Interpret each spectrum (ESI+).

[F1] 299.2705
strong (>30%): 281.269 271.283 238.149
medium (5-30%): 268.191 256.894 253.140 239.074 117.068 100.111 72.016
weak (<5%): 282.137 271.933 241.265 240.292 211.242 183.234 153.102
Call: Tentative composition C17H35N2O2+. This scan alone may not settle the call. Some main peaks are unassigned, so the spectrum may be mixed. Retention time: 5.6 min.

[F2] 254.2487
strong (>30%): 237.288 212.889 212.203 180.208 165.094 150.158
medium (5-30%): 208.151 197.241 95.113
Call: Tentative composition C16H32NO+. Some main peaks are unassigned, so the spectrum may be mixed. Retention time: 5.7 min.

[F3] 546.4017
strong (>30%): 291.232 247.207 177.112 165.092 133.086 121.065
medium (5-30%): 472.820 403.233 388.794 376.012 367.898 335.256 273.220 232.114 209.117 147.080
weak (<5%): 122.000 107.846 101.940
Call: [M+NH4]+ of C29H52O8; a weak lead is CCCCCCCCCc1ccc(OCCOCCOCCOCCOCCOCCOCCO)cc1 or something close to it. Confidence 0.51. Retention time: 5.7 min.
Structure candidates for C29H52O8 [M+NH4]+, most likely first: CCCCCCCCCc1ccc(OCCOCCOCCOCCOCCOCCOCCO)cc1 0.21; CCCCCCC(C)(C)c1ccc(OCCOCCOCCOCCOCCOCCOCCO)cc1 0.17; not listed 0.62
Peak formulas, by exact mass: 121.065 C8H9O+; 147.080 C10H11O+; 165.092 C10H13O2+; 209.117 C12H17O3+; 247.207 C17H27O+; 291.232 C19H31O2+; 403.233 C20H35O8+

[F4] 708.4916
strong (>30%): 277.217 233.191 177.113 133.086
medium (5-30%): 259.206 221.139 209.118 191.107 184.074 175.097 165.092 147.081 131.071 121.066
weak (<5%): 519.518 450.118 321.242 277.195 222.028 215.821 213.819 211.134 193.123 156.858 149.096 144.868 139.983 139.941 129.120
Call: Ion C36H70NO12+, likely [M+NH4]+ of C36H66O12; structure open. Confidence 0.89. Retention time: 5.7 min.
Structure candidates for C36H66O12 [M+NH4]+, most likely first: Octoxynol-11, CC(C)(C)CC(C)(C)c1ccc(OCCOCCOCCOCCOCCOCCOCCOCCOCCOCCOCCO)cc1 0.44; CCCCCCCCc1ccc(OCCOCCOCCOCCOCCOCCOCCOCCOCCOCCOCCO)cc1 0.20; not listed 0.36
Peak formulas, by exact mass: 121.066 C8H9O+; 131.071 C6H11O3+; 133.086 C6H13O3+; 147.081 C10H11O+; 149.096 C10H13O+; 165.092 C10H13O2+; 175.097 C8H15O4+; 177.113 C8H17O4+; 191.107 C12H15O2+; 209.118 C12H17O3+; 211.134 C12H19O3+; 221.139 C10H21O5+; 233.191 C16H25O+; 259.206 C18H27O+; 277.217 C18H29O2+

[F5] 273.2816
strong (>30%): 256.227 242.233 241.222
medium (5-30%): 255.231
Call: Tentative composition C16H35N2O+. The selected precursor is its M+2 isotope peak. Retention time: 5.7 min.

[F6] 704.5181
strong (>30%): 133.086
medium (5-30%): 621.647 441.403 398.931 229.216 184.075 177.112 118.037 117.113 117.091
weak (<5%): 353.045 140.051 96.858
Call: [M+NH4]+ of C34H70O13; a weak lead is CCCCCCCCCCOCCOCCOCCOCCOCCOCCOCCOCCOCCOCCOCCOCCO or something close to it. Class: Organooxygen compounds. Confidence 0.54. Retention time: 5.7 min.
Structure candidates for C34H70O13 [M+NH4]+, most likely first: CCCCCCCCCCOCCOCCOCCOCCOCCOCCOCCOCCOCCOCCOCCOCCO 0.54; not listed 0.46
Peak formulas, by exact mass: 117.091 C6H13O2+; 133.086 C6H13O3+; 177.112 C8H17O4+

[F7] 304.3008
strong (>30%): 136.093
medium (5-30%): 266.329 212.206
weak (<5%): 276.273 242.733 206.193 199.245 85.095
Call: Tentative composition C21H38N+. This scan alone may not settle the call. Some main peaks are unassigned, so the spectrum may be mixed. Retention time: 5.6 min.

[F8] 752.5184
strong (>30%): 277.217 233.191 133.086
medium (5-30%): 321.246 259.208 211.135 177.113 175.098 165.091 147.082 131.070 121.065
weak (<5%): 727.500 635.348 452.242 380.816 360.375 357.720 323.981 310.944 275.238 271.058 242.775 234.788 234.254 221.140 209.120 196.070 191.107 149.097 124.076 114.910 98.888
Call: [M+NH4]+ of C38H70O13; a weak lead is CC(C)(C)CC(C)(C)c1ccc(OCCOCCOCCOCCOCCOCCOCCOCCOCCOCCOCCOCCO)cc1 or something close to it. Confidence 0.51. Retention time: 5.6 min.
Structure candidates for C38H70O13 [M+NH4]+, most likely first: CC(C)(C)CC(C)(C)c1ccc(OCCOCCOCCOCCOCCOCCOCCOCCOCCOCCOCCOCCO)cc1 0.42; CCCCCCCCc1ccc(OCCOCCOCCOCCOCCOCCOCCOCCOCCOCCOCCOCCO)cc1 0.17; not listed 0.41
Peak formulas, by exact mass: 121.065 C8H9O+; 131.070 C6H11O3+; 133.086 C6H13O3+; 147.082 C10H11O+; 149.097 C10H13O+; 165.091 C10H13O2+; 177.113 C8H17O4+; 191.107 C12H15O2+; 233.191 C16H25O+; 277.217 C18H29O2+

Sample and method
Organism or sample type: Homo sapiens
Acquired on: LTQ Orbitrap Velos
Study design: Lipidomics of human HEK293T cells to see how SARS-CoV-2 changes host lipids. Cells were either infected with SARS-CoV-2 or mock-infected, or transfected with individual viral proteins or an empty vector control.
Sample metadata: material: cells; treatment: viral protein orf9b plasmid; time: 48 h; strain: HEK293T
Title: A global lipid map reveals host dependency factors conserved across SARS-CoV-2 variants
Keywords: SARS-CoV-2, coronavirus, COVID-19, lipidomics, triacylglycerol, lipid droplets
